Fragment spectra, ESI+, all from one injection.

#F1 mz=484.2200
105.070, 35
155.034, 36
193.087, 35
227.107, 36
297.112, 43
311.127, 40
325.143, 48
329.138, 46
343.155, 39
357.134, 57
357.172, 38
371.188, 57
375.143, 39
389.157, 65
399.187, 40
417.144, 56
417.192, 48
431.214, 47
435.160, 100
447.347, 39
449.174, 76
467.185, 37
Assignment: Composition C23H34NO10+; not identified further. Eluted at 7.6 min.
Peaks:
105.070 C8H9+
155.034 C7H7O4+
193.087 C11H13O3+
227.107 C15H15O2+
325.143 C20H21O4+
343.155 C20H23O5+
357.134 C20H21O6+
375.143 C20H23O7+
431.214 C20H33NO9+•

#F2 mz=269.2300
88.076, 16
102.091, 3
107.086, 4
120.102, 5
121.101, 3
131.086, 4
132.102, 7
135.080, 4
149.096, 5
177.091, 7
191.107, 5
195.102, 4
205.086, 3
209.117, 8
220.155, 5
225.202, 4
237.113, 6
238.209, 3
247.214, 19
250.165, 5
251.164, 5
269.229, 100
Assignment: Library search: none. Formula: undetermined. Low-mass fragments fit 102.091 C5H12NO+, 88.076 C4H10NO+. Eluted at 7.7 min.

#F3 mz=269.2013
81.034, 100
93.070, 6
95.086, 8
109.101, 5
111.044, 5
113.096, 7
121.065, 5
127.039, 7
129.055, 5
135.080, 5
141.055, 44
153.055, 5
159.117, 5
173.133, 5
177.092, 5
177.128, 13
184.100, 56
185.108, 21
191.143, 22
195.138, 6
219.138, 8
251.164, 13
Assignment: Composition C18H25N2+; not identified further. A better scan would help confirm this. Much of the strong signal is not assigned to this ion. Eluted at 7.8 min.

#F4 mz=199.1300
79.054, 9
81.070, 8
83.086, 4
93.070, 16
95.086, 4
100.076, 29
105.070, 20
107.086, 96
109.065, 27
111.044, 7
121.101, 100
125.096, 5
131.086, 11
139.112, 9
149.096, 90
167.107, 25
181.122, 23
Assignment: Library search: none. Formula: undetermined. Eluted at 7.5 min.

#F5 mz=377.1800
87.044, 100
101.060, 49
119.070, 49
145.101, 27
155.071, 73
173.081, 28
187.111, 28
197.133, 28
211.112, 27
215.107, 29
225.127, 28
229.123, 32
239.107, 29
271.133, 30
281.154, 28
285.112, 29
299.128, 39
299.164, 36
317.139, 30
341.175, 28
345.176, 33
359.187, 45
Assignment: C17H29O9+; most likely C17H28O9 as [M+H]+. No structure assigned. A better scan would help confirm this. Eluted at 7.5 min.
Peaks:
87.044 C4H7O2+
101.060 C5H9O2+
119.070 C5H11O3+
145.101 C11H13+
155.071 C8H11O3+
173.081 C8H13O4+
187.111 C13H15O+
197.133 C15H17+
211.112 C15H15O+
215.107 C14H15O2+
225.127 C16H17O+
229.123 C15H17O2+

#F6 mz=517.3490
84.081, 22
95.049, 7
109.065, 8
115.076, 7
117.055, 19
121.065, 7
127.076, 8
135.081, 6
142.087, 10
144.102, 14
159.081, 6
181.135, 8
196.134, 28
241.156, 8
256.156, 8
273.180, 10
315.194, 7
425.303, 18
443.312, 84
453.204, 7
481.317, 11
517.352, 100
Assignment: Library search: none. Formula: undetermined. Low-mass fragments fit 144.102 C7H14NO2+, 142.087 C7H12NO2+, 135.081 C9H11O+, 127.076 C7H11O2+, 121.065 C8H9O+, 117.055 C5H9O3+, 115.076 C6H11O2+, 109.065 C7H9O+, 95.049 C6H7O+, 84.081 C5H10N+. Eluted at 7.6 min.

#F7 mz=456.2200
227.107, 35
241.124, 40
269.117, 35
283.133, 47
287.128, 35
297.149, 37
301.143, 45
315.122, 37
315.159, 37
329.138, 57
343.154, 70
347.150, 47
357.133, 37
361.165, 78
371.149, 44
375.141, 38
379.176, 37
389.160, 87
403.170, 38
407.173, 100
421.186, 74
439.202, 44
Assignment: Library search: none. Formula: undetermined. Eluted at 7.5 min.

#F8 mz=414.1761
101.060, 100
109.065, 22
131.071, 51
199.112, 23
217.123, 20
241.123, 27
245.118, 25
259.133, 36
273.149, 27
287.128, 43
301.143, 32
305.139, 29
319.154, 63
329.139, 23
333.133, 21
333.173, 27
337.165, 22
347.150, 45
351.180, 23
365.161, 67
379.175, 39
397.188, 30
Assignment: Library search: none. Candidate ion formulas, none certain: C19H28NO9+, score 0.73. Top candidate: [M+NH4]+ of C19H24O9. If C19H28NO9+: fragments: 337.165 C18H25O6+, 333.133 C18H21O6+, 319.154 C18H23O5+, 305.139 C17H21O5+, 301.143 C18H21O4+, 287.128 C17H19O4+, 273.149 C17H21O3+, 259.133 C16H19O3+, 245.118 C15H17O3+, 241.123 C16H17O2+, 217.123 C14H17O2+, 199.112 C14H15O+, 131.071 C6H11O3+, 109.065 C7H9O+, 101.060 C5H9O2+. Eluted at 7.8 min.

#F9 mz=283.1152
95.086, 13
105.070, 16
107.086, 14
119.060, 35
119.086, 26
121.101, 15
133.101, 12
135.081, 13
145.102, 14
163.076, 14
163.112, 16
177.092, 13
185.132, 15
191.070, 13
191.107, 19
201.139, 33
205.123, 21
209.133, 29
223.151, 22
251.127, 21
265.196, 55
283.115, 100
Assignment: Composition C12H20NaO6+; not identified further. This ion alone may not settle the call. Eluted at 7.7 min.

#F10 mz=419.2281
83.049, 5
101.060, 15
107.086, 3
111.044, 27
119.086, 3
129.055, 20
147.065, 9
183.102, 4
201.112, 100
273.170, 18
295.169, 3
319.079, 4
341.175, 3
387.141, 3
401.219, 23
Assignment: [M+H]+ of C20H34O9; probably (AA-BD)2 linear, O=C(O)CCCCC(=O)OCCCCOC(=O)CCCCC(=O)OCCCCO or a near isomer. Eluted at 7.8 min.
Possible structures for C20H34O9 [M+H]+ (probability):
(AA-BD)2 linear, O=C(O)CCCCC(=O)OCCCCOC(=O)CCCCC(=O)OCCCCO: 0.18
other: 0.82
Peaks:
83.049 C5H7O+
101.060 C5H9O2+
111.044 C6H7O2+
129.055 C6H9O3+
147.065 C6H11O4+
183.102 C10H15O3+
201.112 C10H17O4+
273.170 C14H25O5+
401.219 C20H33O8+ loss of H2O

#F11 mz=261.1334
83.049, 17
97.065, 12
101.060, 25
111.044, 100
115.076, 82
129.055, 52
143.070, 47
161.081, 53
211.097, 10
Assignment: C12H21O6+; most likely C12H20O6 as [M+H]+. No structure assigned. Eluted at 7.7 min.
Peaks:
83.049 C5H7O+
97.065 C6H9O+
101.060 C5H9O2+
111.044 C6H7O2+
115.076 C6H11O2+
129.055 C6H9O3+
143.070 C7H11O3+
161.081 C7H13O4+
211.097 C11H15O4+ loss of CH6O2

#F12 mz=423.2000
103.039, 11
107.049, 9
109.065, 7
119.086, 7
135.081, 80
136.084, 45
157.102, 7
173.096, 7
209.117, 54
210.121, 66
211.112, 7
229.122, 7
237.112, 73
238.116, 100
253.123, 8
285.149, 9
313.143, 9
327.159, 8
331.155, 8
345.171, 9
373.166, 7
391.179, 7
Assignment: C22H31O8+; most likely C22H30O8 as [M+H]+. No structure assigned. A better scan would help confirm this. Eluted at 7.7 min.
Peaks:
103.039 C4H7O3+
107.049 C7H7O+
109.065 C7H9O+
119.086 C9H11+
135.081 C9H11O+
157.102 C12H13+
173.096 C12H13O+
209.117 C12H17O3+
211.112 C15H15O+
229.122 C15H17O2+
237.112 C13H17O4+
285.149 C18H21O3+
313.143 C19H21O4+
327.159 C20H23O4+ loss of C2H8O4
331.155 C19H23O5+ loss of C3H8O3
345.171 C20H25O5+ loss of C2H6O3
373.166 C21H25O6+ loss of CH6O2

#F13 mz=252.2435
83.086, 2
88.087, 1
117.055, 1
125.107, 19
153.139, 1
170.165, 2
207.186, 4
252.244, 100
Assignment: Tentatively 2,3-dicyclohexyl-1,1-dimethylguanidine, CN(C)C(=NC1CCCCC1)NC1CCCCC1 (C15H29N3, [M+H]+). Class: Organonitrogen compounds. Eluted at 7.5 min.
Possible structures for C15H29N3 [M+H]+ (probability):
2,3-dicyclohexyl-1,1-dimethylguanidine, CN(C)C(=NC1CCCCC1)NC1CCCCC1: 0.51
other: 0.49
Peaks:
83.086 C6H11+
125.107 C7H13N2+
153.139 C9H17N2+ loss of C6H13N
170.165 C9H20N3+ loss of C6H10
207.186 C13H23N2+ loss of C2H7N
252.244 C15H30N3+ (precursor)

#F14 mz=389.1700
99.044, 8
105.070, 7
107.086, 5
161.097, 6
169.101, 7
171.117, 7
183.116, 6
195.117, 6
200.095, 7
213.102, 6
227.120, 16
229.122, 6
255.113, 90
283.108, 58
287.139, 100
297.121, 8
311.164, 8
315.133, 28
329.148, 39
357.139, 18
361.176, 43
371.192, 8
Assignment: C20H25N2O6+; most likely C20H24N2O6 as [M+H]+. No structure assigned. Eluted at 7.7 min.
Peaks:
99.044 C5H7O2+
105.070 C8H9+
107.086 C8H11+
161.097 C11H13O+
169.101 C13H13+
171.117 C13H15+
183.116 C14H15+
195.117 C15H15+
213.102 C13H13N2O+
229.122 C15H17O2+
255.113 C15H15N2O2+
283.108 C16H15N2O3+
287.139 C16H19N2O3+
361.176 C19H25N2O5+ loss of CO

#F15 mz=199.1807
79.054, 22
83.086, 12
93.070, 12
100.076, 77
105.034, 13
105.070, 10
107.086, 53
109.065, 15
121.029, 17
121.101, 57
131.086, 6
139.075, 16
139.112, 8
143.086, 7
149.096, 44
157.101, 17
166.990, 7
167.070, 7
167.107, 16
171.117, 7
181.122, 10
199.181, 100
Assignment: C11H23N2O+; most likely C11H22N2O as [M+H]+. No structure assigned. Eluted at 7.6 min.
Peaks:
79.054 C6H7+
83.086 C6H11+
93.070 C7H9+
100.076 C5H10NO+ loss of C6H13N
105.070 C8H9+ loss of C3H14N2O
107.086 C8H11+ loss of C3H12N2O
109.065 C7H9O+ loss of C4H14N2
121.101 C9H13+ loss of C2H10N2O
139.112 C9H15O+ loss of C2H8N2
199.181 C11H23N2O+ (precursor)

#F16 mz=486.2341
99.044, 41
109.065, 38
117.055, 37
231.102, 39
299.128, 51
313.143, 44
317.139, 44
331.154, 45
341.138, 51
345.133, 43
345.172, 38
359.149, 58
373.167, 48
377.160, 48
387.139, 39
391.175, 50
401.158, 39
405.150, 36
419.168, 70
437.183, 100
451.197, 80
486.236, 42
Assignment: C23H36NO10+; most likely C23H32O10 as [M+NH4]+. No structure assigned. Eluted at 7.7 min.
Peaks:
99.044 C5H7O2+
109.065 C7H9O+
117.055 C5H9O3+
231.102 C14H15O3+
341.138 C20H21O5+
359.149 C20H23O6+
377.160 C20H25O7+
391.175 C21H27O7+ loss of C2H9NO3
451.197 C23H31O9+ loss of H2O + NH3
486.236 C23H36NO10+ (precursor)

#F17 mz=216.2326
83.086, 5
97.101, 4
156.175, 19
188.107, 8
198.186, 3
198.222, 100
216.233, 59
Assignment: A weak lead: SPB 13:0;O, C13H29NO, [M+H]+. Eluted at 7.7 min.
Peaks:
83.086 C6H11+
156.175 C10H22N+ loss of C3H8O
198.222 C13H28N+ loss of H2O
216.233 C13H30NO+ (precursor)

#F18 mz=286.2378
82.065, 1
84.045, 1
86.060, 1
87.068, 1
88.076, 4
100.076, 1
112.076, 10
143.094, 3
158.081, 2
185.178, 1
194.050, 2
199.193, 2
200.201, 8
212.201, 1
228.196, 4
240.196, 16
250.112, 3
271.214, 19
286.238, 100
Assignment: Ion formula probably C16H32NO3+. Eluted at 7.6 min.
Peaks:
82.065 C5H8N+
86.060 C4H8NO+
88.076 C4H10NO+
100.076 C5H10NO+
112.076 C6H10NO+
158.081 C7H12NO3+
200.201 C12H26NO+ loss of C4H6O2
212.201 C13H26NO+ loss of C3H6O2
228.196 C13H26NO2+ loss of C3H6O
240.196 C14H26NO2+ loss of C2H6O
286.238 C16H32NO3+ (precursor)

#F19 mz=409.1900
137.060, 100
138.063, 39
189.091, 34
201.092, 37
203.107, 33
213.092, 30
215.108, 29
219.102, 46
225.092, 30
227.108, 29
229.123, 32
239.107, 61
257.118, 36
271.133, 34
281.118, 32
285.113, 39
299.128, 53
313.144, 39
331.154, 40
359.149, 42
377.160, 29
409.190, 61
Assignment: Likely calcium adduct ion: CaC18H31N3O5+. Eluted at 7.6 min.

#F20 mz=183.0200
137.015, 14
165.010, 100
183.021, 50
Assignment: C9H8ClO2+; most likely C9H7ClO2 as [M+H]+. No structure assigned. Eluted at 7.6 min.
Possible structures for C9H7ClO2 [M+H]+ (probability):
4-chlorocinnamic acid, O=C(O)C=Cc1ccc(Cl)cc1: 0.28
3-(2-chlorophenyl)prop-2-enoic acid, O=C(O)C=Cc1ccccc1Cl: 0.06
6-chloro-3-methyl-3H-2-benzofuran-1-one, CC1OC(=O)c2cc(Cl)ccc21: 0.04
3-(3-chlorophenyl)prop-2-enoic acid, O=C(O)C=Cc1cccc(Cl)c1: 0.03
other: 0.59
Peaks:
137.015 C8H6Cl+ loss of CH2O2
165.010 C9H6ClO+ loss of H2O
183.021 C9H8ClO2+ (precursor)

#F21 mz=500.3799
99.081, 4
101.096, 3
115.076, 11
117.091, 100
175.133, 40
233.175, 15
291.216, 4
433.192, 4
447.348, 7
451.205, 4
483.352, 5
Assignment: Likely PPG (8), CC(O)COC(C)COC(C)COC(C)COC(C)COC(C)COC(C)COC(C)CO (C24H50O9, [M+NH4]+). Class: Organooxygen compounds. Eluted at 7.8 min.
Possible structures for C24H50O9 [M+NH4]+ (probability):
PPG (8), CC(O)COC(C)COC(C)COC(C)COC(C)COC(C)COC(C)COC(C)CO: 0.75
OCCCOCCCOCCCOCCCOCCCOCCCOCCCOCCCO: 0.05
CC(O)COC(C)COC(C)COC(C)COCC(C)OCC(C)OCC(C)OCC(C)O: 0.04
other: 0.16
Peaks:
115.076 C6H11O2+
117.091 C6H13O2+
175.133 C9H19O3+
233.175 C12H25O4+
483.352 C24H51O9+ loss of NH3

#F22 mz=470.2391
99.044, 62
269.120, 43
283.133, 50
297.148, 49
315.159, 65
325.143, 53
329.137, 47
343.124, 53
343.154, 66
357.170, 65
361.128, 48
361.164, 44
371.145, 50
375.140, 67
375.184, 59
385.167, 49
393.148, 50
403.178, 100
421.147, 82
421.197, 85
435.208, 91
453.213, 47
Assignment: Composition C23H36NO9+; not identified further. Eluted at 7.6 min.

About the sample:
Source given for the study: environmental samples
Instrument: Q Exactive
Preparation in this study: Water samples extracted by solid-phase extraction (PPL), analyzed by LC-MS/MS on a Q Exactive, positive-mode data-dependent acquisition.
Setting: coral reef, Moorea
Material: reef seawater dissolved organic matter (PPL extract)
Extract: solid-phase extraction (PPL)
Project: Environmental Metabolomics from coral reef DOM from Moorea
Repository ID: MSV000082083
